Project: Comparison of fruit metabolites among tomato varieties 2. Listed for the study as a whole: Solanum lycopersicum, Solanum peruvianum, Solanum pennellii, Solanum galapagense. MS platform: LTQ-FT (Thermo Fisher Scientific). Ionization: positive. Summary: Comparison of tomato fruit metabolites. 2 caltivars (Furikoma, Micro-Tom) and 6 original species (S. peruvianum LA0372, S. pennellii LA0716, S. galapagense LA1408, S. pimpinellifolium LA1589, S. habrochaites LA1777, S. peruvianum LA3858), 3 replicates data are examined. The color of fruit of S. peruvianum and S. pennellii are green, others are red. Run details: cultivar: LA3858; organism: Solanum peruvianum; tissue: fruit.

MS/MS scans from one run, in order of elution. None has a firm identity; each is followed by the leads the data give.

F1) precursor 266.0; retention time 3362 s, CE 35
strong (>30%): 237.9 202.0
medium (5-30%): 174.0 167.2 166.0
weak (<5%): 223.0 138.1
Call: Likely inorganic or metal-containing ion.

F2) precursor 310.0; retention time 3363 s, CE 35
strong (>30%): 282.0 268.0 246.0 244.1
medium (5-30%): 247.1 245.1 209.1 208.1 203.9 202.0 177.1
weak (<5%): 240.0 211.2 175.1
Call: Likely inorganic or metal-containing ion. This scan alone may not settle the call.

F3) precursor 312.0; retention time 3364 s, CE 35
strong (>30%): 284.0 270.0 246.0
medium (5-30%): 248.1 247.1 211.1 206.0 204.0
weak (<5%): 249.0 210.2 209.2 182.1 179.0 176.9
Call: Likely inorganic or metal-containing ion. This scan alone may not settle the call.

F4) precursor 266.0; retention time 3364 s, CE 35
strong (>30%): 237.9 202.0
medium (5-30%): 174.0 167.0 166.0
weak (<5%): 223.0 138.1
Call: Likely inorganic or metal-containing ion.

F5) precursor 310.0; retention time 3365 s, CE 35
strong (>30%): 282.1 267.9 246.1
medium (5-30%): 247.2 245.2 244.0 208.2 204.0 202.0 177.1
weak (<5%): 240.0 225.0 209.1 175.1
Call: Likely inorganic or metal-containing ion. This scan alone may not settle the call.

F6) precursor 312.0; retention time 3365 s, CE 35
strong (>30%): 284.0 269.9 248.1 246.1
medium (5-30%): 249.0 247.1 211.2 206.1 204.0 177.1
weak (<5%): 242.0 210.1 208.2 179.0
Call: Likely inorganic or metal-containing ion. This scan alone may not settle the call.

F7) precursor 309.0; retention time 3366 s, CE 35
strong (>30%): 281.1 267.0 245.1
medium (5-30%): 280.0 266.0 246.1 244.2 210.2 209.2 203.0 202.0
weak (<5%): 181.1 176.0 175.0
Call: Likely inorganic or metal-containing ion. This scan alone may not settle the call.

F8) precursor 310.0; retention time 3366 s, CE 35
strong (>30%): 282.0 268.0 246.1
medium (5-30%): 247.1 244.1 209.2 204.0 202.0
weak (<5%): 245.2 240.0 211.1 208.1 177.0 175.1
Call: Likely inorganic or metal-containing ion. This scan alone may not settle the call.

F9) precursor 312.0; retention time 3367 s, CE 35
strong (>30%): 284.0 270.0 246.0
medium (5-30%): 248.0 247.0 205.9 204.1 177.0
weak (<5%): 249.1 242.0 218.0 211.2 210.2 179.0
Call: Likely inorganic or metal-containing ion. This scan alone may not settle the call.

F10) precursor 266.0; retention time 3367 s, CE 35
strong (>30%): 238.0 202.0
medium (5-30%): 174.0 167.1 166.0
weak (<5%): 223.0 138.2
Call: Likely inorganic or metal-containing ion. This scan alone may not settle the call.

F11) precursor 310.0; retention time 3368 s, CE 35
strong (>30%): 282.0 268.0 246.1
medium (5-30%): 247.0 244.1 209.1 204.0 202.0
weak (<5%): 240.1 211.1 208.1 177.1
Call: Likely inorganic or metal-containing ion. This scan alone may not settle the call.

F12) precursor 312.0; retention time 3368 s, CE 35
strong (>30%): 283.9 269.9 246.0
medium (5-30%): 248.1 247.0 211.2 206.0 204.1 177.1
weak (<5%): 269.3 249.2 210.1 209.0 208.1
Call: Likely inorganic or metal-containing ion. This scan alone may not settle the call.

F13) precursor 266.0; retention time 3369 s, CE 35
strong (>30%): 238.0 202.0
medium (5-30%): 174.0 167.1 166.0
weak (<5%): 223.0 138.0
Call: Likely inorganic or metal-containing ion. This scan alone may not settle the call.

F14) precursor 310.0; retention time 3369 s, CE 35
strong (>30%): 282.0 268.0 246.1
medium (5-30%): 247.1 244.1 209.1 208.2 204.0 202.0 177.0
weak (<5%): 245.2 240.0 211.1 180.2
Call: Likely inorganic or metal-containing ion. This scan alone may not settle the call.

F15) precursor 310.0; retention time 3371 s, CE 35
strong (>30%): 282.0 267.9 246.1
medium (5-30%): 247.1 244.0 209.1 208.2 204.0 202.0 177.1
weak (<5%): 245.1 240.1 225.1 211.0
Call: Likely inorganic or metal-containing ion. This scan alone may not settle the call.
